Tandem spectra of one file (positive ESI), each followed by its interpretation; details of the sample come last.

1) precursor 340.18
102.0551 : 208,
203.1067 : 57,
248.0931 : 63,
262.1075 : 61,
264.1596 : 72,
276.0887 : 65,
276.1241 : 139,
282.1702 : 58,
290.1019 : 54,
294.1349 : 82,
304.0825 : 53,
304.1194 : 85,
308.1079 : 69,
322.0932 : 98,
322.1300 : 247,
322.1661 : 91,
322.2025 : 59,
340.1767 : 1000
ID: Probably not a sample metabolite as such: calcium adduct ion, CaC16H30NO4+. Eluted at 3.4 min.

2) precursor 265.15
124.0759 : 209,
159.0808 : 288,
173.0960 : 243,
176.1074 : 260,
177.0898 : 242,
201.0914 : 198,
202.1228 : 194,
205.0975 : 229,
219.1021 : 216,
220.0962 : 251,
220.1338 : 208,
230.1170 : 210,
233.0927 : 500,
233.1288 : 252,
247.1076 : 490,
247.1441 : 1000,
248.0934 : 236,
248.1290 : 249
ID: Not annotated. Eluted at 3.4 min.

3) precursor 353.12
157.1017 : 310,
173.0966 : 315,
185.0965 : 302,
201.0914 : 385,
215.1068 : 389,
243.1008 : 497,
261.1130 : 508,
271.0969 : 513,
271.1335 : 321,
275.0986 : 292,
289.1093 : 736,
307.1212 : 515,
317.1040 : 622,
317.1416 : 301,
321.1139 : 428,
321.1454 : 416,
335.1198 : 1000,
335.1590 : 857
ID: No annotation. Eluted at 3.4 min.

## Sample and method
Source given for the study: environmental samples
MS platform: Q Exactive
Study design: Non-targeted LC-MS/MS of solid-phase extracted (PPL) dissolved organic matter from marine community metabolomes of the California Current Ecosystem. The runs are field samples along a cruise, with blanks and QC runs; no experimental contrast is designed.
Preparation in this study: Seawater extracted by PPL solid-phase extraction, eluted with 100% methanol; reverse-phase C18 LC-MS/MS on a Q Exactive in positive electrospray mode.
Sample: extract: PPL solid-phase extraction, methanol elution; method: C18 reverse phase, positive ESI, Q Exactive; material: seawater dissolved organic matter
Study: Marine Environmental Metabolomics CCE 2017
